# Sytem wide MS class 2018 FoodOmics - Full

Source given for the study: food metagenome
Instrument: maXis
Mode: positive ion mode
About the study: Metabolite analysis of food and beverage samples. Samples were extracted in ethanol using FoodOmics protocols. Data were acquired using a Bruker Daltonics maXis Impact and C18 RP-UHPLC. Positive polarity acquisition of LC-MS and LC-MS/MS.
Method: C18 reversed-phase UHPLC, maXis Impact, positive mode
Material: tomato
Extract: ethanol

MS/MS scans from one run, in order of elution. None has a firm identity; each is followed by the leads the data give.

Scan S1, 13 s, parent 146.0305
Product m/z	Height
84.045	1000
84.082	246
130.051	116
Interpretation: Formula: undetermined. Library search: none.

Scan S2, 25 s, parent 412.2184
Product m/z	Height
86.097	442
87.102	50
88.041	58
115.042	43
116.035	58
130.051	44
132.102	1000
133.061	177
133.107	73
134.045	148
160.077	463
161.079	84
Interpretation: Low-mass fragments fit 116.035 C4H6NO3+, 86.097 C5H12N+. Often a marker: 86.097 (leucine or isoleucine immonium); isomers are possible. Formula: undetermined. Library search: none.

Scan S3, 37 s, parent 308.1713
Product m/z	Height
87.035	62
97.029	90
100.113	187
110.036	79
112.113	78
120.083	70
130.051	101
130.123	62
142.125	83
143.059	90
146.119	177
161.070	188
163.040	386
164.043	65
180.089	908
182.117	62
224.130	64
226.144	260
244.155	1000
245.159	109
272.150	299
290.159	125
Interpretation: C13H26NO7+; most likely C13H25NO7 as [M+H]+. No structure assigned.
Annotated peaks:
  97.029 = C5H5O2+
  100.113 = C6H14N+
  112.113 = C7H14N+ (C6H12O7 lost)
  130.051 = C5H8NO3+ (C8H18O4 lost)
  130.123 = C7H16NO+ (C6H10O6 lost)
  163.040 = C9H7O3+ (C4H19NO4 lost)
  182.117 = C10H16NO2+ (C3H10O5 lost)
  224.130 = C12H18NO3+ (CH8O4 lost)
  226.144 = C12H20NO3+ (CH6O4 lost)
  244.155 = C12H22NO4+ (CH2O2 + H2O lost)
  272.150 = C13H22NO5+ (2 H2O lost)

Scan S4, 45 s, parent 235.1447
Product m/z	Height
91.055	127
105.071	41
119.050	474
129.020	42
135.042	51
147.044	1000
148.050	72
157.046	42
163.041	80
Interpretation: Tentatively Coumaroyl putrescin, NCCCCNC(=O)C=Cc1ccc(O)cc1 (C13H18N2O2, [M+H]+). Likely class: Cinnamic acids and derivatives.
Possible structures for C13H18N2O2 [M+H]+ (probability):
  0.57 Coumaroyl putrescin, NCCCCNC(=O)C=Cc1ccc(O)cc1
  0.43 none of these
Annotated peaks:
  91.055 = C7H7+ (C6H12N2O2 lost)
  105.071 = C8H9+ (C5H10N2O2 lost)
  119.050 = C8H7O+ (C5H12N2O lost)
  147.044 = C9H7O2+ (C4H12N2 lost)

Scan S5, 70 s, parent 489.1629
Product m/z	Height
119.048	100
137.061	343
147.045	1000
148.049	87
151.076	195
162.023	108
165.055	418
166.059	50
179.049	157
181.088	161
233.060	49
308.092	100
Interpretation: C21H29O13+; most likely C21H28O13 as [M+H]+. No structure assigned.
Annotated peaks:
  137.061 = C8H9O2+
  147.045 = C9H7O2+
  151.076 = C9H11O2+
  165.055 = C9H9O3+
  233.060 = C16H9O2+
  308.092 = C15H16O7+•

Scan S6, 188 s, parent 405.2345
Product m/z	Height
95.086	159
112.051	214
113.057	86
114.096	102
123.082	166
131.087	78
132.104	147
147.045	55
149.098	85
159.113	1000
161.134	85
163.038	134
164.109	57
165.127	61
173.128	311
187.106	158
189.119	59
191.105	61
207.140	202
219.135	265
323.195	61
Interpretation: Ion formula probably C17H33N4O7+.
Annotated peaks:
  95.086 = C7H11+
  112.051 = C4H6N3O+
  131.087 = C10H11+
  147.045 = C9H7O2+
  149.098 = C10H13O+
  159.113 = C7H15N2O2+
  163.038 = C7H5N3O2+•
  207.140 = C13H19O2+ (C4H14N4O5 lost)
  219.135 = C9H19N2O4+ (C8H14N2O3 lost)

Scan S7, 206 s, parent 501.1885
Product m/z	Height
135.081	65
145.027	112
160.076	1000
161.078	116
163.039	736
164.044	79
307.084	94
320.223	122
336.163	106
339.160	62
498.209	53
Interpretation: Ion formula probably C25H29N2O9+.
Possible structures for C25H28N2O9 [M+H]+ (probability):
  0.14 O=C(C=Cc1ccc(O)c(O)c1)NCCc1c[nH]c2ccc(OC3OC(CO)C(O)C(O)C3O)cc12 (in silico)
  0.86 none of these
Annotated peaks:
  135.081 = C9H11O+
  160.076 = C10H10NO+
  163.039 = C9H7O3+
  307.084 = C15H15O7+ (C10H14N2O2 lost)
  336.163 = C24H20N2+•
  339.160 = C21H23O4+ (C4H6N2O5 lost)

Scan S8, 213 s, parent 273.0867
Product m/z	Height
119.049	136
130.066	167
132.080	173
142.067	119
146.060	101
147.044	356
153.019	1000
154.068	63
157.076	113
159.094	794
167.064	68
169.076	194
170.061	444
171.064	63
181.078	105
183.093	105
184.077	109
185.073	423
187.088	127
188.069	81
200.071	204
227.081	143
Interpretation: Ion formula probably C14H13N2O4+. Another ion of the same compound would help confirm this.
Annotated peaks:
  119.049 = C8H7O+ (C6H6N2O3 lost)
  130.066 = C9H8N+ (C5H5NO4 lost)
  142.067 = C10H8N+ (C4H5NO4 lost)
  146.060 = C9H8NO+ (C5H5NO3 lost)
  147.044 = C9H7O2+ (C5H6N2O2 lost)
  153.019 = C7H5O4+ (C7H8N2 lost)
  157.076 = C10H9N2+ (C4H4O4 lost)
  169.076 = C11H9N2+ (C3H4O4 lost)
  170.061 = C11H8NO+ (C3H5NO3 lost)
  183.093 = C12H11N2+ (C2H2O4 lost)
  184.077 = C12H10NO+ (C2H3NO3 lost)
  187.088 = C11H11N2O+ (C3H2O3 lost)
  200.071 = C12H10NO2+ (C2H3NO2 lost)

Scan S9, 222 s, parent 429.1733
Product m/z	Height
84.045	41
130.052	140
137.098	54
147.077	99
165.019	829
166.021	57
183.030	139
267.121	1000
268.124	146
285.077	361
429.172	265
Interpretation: Precursor loses C6H10O5 to 267.121. Low-mass fragments fit 147.077 C5H11N2O3+. Formula: undetermined. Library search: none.

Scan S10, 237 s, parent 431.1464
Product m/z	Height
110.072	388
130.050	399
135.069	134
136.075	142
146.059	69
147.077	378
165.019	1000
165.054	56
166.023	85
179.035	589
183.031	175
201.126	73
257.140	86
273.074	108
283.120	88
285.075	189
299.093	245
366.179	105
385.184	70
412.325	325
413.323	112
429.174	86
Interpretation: C21H23N2O8+; most likely C21H22N2O8 as [M+H]+. No structure assigned. Likely class: Flavonoids. A better scan would help confirm this.
Annotated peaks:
  130.050 = C5H8NO3+
  135.069 = C8H9NO+•
  147.077 = C5H11N2O3+
  165.019 = C8H5O4+
  179.035 = C9H7O4+
  273.074 = C10H13N2O7+ (C11H10O lost)
  283.120 = C14H19O6+ (C7H4N2O2 lost)
  299.093 = C17H15O5+ (C4H8N2O3 lost)

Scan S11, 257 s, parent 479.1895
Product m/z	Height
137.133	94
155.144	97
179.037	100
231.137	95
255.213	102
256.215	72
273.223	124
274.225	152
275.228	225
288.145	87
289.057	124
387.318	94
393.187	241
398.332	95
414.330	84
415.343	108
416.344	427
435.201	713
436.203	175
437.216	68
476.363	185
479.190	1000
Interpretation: Ion formula probably C22H32NaO10+.

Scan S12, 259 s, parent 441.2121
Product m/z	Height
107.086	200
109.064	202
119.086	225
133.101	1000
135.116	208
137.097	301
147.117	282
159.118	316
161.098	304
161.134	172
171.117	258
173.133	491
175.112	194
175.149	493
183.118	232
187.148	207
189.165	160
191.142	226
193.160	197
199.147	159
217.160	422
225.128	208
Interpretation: The ion is C22H33O9+. A better scan would help confirm this.
Annotated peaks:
  107.086 = C8H11+
  109.064 = C7H9O+
  119.086 = C9H11+
  133.101 = C10H13+
  137.097 = C9H13O+
  147.117 = C11H15+
  159.118 = C12H15+
  171.117 = C13H15+
  173.133 = C13H17+
  175.112 = C12H15O+
  175.149 = C13H19+
  183.118 = C14H15+
  187.148 = C14H19+
  189.165 = C14H21+
  193.160 = C13H21O+
  217.160 = C15H21O+
  225.128 = C16H17O+

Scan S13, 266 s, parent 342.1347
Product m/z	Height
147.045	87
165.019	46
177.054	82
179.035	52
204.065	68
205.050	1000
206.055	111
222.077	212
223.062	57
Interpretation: [M+H]+ of C19H19NO5, probably O=C1CC(c2ccc(O)cc2)Oc2cc(O)c(C3CCCN3)c(O)c21. Likely class: Flavonoids.
Possible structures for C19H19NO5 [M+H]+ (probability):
  0.76 O=C1CC(c2ccc(O)cc2)Oc2cc(O)c(C3CCCN3)c(O)c21
  0.24 none of these
Annotated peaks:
  147.045 = C9H7O2+ (C10H13NO3 lost)
  165.019 = C8H5O4+ (C11H15NO lost)
  179.035 = C9H7O4+ (C10H13NO lost)
  204.065 = C11H10NO3+ (C8H10O2 lost)
  205.050 = C11H9O4+ (C8H11NO lost)
  222.077 = C11H12NO4+ (C8H8O lost)
  223.062 = C11H11O5+ (C8H9N lost)

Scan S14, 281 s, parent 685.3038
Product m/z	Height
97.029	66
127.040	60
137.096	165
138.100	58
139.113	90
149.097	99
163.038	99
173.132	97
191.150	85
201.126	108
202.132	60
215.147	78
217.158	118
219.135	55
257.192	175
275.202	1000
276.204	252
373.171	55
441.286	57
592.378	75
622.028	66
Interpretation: Low-mass fragments fit 149.097 C10H13O+, 139.113 C9H15O+, 127.040 C6H7O3+, 97.029 C5H5O2+. Formula: undetermined. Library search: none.

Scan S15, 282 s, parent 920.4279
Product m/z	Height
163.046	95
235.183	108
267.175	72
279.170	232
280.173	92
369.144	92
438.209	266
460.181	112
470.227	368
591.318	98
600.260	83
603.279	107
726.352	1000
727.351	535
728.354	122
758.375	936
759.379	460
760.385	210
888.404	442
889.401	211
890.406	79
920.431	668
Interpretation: Precursor loses CH4O to 888.404, C6H10O5 to 758.375. Formula: undetermined. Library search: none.

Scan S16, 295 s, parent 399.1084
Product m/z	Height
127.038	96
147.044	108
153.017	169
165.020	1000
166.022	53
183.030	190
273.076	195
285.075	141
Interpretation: Formula: undetermined. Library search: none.

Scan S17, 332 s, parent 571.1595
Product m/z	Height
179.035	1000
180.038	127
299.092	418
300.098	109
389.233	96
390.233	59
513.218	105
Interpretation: C32H27O10+; most likely C32H26O10 as [M+H]+. No structure assigned.
Annotated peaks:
  179.035 = C9H7O4+
  299.092 = C17H15O5+

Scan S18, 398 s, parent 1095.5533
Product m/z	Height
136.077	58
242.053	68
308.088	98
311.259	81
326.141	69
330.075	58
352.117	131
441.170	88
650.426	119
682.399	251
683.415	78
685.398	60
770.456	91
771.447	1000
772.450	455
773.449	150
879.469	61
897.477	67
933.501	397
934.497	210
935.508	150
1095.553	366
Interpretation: Precursor loses C6H10O5 to 933.501, C12H20O10 to 771.447. Formula: undetermined. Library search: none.

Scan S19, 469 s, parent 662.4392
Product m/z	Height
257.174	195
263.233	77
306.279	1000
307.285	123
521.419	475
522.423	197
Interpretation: Precursor loses C2H8NO4P to 521.419. Formula candidates: C36H60N3O8+, score 0.21. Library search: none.
